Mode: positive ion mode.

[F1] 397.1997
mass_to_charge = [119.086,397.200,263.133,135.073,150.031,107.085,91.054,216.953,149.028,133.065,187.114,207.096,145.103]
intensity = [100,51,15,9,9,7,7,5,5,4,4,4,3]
annotation = ["C9H11+","precursor","","","","C8H11+","C7H7+","","","C9H9O+","","",""]
Result: The ion is C24H29O5+. tR 0.9 min.
Candidates for C24H30O6 [M+H-H2O]+, with the chance of each: 0.21 Dimethyldibenzylidene sorbitol, Cc1ccc(C2OC3COC(c4ccc(C)c(C)c4)OC3C(C(O)CO)O2)cc1C; 0.04 Cc1ccc(C)c(C2OC3COC(c4cc(C)ccc4C)OC3C(C(O)CO)O2)c1; 0.75 none of these

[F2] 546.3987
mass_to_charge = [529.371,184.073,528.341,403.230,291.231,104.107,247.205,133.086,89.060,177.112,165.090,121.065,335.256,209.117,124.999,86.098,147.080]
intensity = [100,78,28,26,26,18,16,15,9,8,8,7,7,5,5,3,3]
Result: Small ions: 104.107 C5H14NO+, 89.060 C4H9O2+. Often a marker: 104.107 (choline); isomers are possible. tR 1.5 min.

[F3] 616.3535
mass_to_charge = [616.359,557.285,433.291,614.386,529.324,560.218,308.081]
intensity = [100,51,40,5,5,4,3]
annotation = ["precursor","C26H47NaO9P+","","","","",""]
Result: Probably PC 21:1;O, C29H56NO9P, as [M+Na]+. tR 2.0 min.

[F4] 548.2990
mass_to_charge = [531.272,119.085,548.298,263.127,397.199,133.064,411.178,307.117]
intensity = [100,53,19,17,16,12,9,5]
annotation = ["C33H39O6+","C9H11+","precursor","C15H19O4+","C24H29O5+","C9H9O+","C24H27O6+","C16H19O6+"]
Result: Ion C33H42NO6+, likely [M+NH4]+ of C33H38O6; structure open. tR 2.1 min.

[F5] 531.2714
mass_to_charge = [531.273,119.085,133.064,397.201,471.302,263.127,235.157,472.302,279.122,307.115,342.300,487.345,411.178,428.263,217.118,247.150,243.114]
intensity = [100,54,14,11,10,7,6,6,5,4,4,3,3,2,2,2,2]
annotation = ["precursor","C9H11+","C9H9O+","C24H29O5+","","C15H19O4+","","","C15H19O5+","C16H19O6+","","","C24H27O6+","","","",""]
Result: Tentative composition C33H39O6+. Another ion of the same compound would help confirm this. tR 2.3 min.

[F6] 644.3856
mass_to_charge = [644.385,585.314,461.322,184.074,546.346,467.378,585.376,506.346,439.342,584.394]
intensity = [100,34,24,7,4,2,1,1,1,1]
annotation = ["precursor","C28H51NaO9P+","C26H46NaO5+","","","","","","",""]
Result: Tentative composition C31H60NNaO9P+. Another ion of the same compound would help confirm this. tR 2.3 min.

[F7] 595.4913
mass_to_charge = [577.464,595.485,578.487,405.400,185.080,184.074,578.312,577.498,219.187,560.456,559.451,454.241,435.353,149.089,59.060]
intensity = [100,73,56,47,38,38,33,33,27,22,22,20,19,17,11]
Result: Losses from the precursor: H2O + NH3 to 560.456. Small ions: 59.060 C2H7N2+. tR 2.6 min.

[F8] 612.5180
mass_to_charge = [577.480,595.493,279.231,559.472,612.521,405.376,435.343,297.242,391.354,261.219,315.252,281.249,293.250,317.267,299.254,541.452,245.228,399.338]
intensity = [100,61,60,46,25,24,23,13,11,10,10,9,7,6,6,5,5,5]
annotation = ["C36H65O5+","C36H67O6+","C18H31O2+","C36H63O4+","precursor","","","C18H33O3+","C26H47O2+","C18H29O+","C18H35O4+","C18H33O2+","","C18H37O4+","","","",""]
Result: Ion C36H70NO6+, likely [M+NH4]+ of C36H66O6; structure open. tR 2.6 min.

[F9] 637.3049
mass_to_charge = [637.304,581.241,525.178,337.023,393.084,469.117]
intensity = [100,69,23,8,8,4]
annotation = ["precursor","C29H43O8P2+","C25H35O8P2+","","C15H23O8P2+","C21H27O8P2+"]
Result: Tentative composition C33H51O8P2+. Another ion of the same compound would help confirm this. tR 2.6 min.

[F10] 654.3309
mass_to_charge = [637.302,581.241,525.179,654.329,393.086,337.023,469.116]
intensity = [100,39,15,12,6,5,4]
annotation = ["C33H51O8P2+","C29H43O8P2+","C25H35O8P2+","precursor","C15H23O8P2+","",""]
Result: Tentatively CC(C)(C)c1ccc(OP2(=O)OCC3(CO2)COP(=O)(Oc2ccc(C(C)(C)C)cc2C(C)(C)C)OC3)c(C(C)(C)C)c1 (C33H50O8P2, [M+NH4]+). tR 2.6 min.
Candidates for C33H50O8P2 [M+NH4]+, with the chance of each: 0.63 CC(C)(C)c1ccc(OP2(=O)OCC3(CO2)COP(=O)(Oc2ccc(C(C)(C)C)cc2C(C)(C)C)OC3)c(C(C)(C)C)c1; 0.37 none of these

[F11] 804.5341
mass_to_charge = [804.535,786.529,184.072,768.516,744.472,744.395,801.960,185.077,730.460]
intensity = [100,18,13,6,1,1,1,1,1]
annotation = ["precursor","C42H77NO10P+","C5H15NO4P+","C42H75NO9P+","","","","",""]
Result: Ion C42H79NO11P+, likely [M+H]+ of C42H78NO11P; structure open. Class: Glycerophospholipids. tR 3.0 min.
Candidates for C42H78NO11P [M+H]+, with the chance of each: 0.07 CCCCCCCCCCCCCCCC(=O)OC(COC(=O)CC=CCC1C(O)CC(O)C1C=CC(O)CCCCC)COP(=O)([O-])OCC[N+](C)(C)C; 0.04 CCCCCCCCCCCCCCCC(=O)OCC(COP(=O)([O-])OCC[N+](C)(C)C)OC(=O)CC=CCC1C(O)CC(O)C1C=CC(O)CCCCC; 0.89 none of these

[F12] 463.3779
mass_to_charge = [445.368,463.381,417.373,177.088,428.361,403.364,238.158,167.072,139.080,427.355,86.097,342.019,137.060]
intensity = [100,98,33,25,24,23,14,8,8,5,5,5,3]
annotation = ["C29H49O3+","precursor","C28H49O2+","","C29H48O2+•","","","","","C29H47O2+","","",""]
Result: Ion C29H51O4+, likely [M+H]+ of C29H50O4; structure open. A better scan would help confirm this. tR 3.6 min.
Candidates for C29H50O4 [M+H]+, with the chance of each: 0.17 Alpha-Tocospiro A, CC(=O)C1(O)C(C)=C(C)C(=O)C12CCC(C)(CCCC(C)CCCC(C)CCCC(C)C)O2; 0.04 CC1=C(C)C(=O)C2(CCC(C)(CCCC(C)CCCC(C)CCCC(C)C)O2)C(C)(O)C1=O; 0.03 CC1=C(C)C2(OO)OC(C)(CCCC(C)CCCC(C)CCCC(C)C)CCC2=C(C)C1=O; 0.03 CC(=O)C12OC(C)(CCCC(C)CCCC(C)CCCC(C)C)CCC1(O)C(=O)C(C)=C2C; 0.03 CC1=C2CCC(C)(CCCC(C)CCCC(C)CCCC(C)C)OC23OC3(C)C(C)(O)C1=O; 0.70 none of these

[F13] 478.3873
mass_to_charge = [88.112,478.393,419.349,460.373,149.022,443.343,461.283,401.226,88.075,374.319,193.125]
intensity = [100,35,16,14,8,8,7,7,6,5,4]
annotation = ["C5H14N+","precursor","C27H47O3+","","","","","","C4H10NO+","",""]
Result: Tentative composition C29H52NO4+. tR 3.6 min.

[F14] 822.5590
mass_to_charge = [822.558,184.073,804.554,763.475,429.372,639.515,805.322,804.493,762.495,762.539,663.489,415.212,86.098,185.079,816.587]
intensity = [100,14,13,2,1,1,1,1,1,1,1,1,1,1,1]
annotation = ["precursor","C5H15NO4P+","C46H79NO8P+","","C29H49O2+","","","","","C44H77NO7P+","C43H68O3P+","C24H31O6+","","",""]
Result: Probably PC 38:6;O, C46H80NO9P, as [M+H]+. tR 3.9 min.

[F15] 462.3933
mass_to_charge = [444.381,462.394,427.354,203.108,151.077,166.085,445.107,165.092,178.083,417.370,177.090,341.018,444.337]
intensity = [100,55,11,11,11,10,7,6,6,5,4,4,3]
annotation = ["C29H50NO2+","precursor","C29H47O2+","","","","","C10H13O2+","","C28H49O2+","","",""]
Result: The ion is C29H52NO3+. A better scan would help confirm this. tR 4.1 min.

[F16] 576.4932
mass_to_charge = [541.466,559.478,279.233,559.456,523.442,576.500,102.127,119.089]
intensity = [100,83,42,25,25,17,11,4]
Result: The ion is C36H66NO4+. A better scan would help confirm this. tR 4.3 min.

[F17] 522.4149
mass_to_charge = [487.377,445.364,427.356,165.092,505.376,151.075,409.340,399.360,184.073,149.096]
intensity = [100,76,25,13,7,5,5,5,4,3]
annotation = ["C31H51O4+","C29H49O3+","C29H47O2+","","","C9H11O2+","","C28H47O+","",""]
Result: Ion C31H56NO5+, likely [M+NH4]+ of C31H52O5; structure open. Class: Prenol lipids. tR 4.6 min.

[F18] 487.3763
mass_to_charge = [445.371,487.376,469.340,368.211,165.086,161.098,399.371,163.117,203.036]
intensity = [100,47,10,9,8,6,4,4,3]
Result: Tentative composition C31H51O4+. A better scan would help confirm this. tR 4.7 min.

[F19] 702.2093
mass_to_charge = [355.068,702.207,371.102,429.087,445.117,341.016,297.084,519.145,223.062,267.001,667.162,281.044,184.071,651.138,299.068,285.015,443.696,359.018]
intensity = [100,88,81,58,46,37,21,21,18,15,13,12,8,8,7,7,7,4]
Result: Likely siloxane background ion. tR 4.7 min.

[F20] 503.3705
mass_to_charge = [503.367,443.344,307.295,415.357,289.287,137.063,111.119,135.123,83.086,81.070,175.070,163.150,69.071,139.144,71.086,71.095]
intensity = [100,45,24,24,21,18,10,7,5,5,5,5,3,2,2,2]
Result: Small ions: 83.086 C6H11+, 81.070 C6H9+, 69.071 C5H9+. tR 4.7 min.

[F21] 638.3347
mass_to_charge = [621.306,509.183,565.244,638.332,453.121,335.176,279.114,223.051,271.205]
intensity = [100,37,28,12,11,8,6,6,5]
annotation = ["C33H51O7P2+","C25H35O7P2+","C29H43O7P2+","precursor","C21H27O7P2+","","","C11H12O3P+","C19H27O+"]
Result: Tentative composition C33H54NO7P2+. tR 4.7 min.
Candidates for C33H50O7P2 [M+NH4]+, with the chance of each: 0.39 CC(C)(C)c1ccc(OP2OCC3(CO2)COP(=O)(Oc2ccc(C(C)(C)C)cc2C(C)(C)C)OC3)c(C(C)(C)C)c1; 0.61 none of these

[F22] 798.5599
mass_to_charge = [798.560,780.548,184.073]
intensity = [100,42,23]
annotation = ["precursor","C44H79NO8P+","C5H15NO4P+"]
Result: Ion C44H81NO9P+, likely [M+H]+ of C44H80NO9P; structure open. Class: Glycerophospholipids. tR 4.7 min.

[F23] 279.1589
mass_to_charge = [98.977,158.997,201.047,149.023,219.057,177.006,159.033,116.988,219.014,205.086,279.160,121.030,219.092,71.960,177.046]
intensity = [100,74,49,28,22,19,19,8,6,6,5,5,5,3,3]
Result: Reads as calcium adduct ion (CaC10H27N2O4+). tR 5.1 min.

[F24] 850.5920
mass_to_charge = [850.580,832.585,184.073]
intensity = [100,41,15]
annotation = ["","C48H83NO8P+","C5H15NO4P+"]
Result: Probably PC 40:6;O, C48H84NO9P, as [M+H]+. tR 5.1 min.

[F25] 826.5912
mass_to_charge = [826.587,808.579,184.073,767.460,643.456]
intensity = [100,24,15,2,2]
annotation = ["precursor","C46H83NO8P+","C5H15NO4P+","",""]
Result: Probably PC 38:4;O, C46H84NO9P, as [M+H]+. tR 5.5 min.

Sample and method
Species: Homo sapiens
Time: visit 1
Clinical group: metabolic syndrome
Material: plasma
Dataset: Metabolomics Workbench ST000663 - GNPS - Metabolic Syndrome Plasma Lipidomics
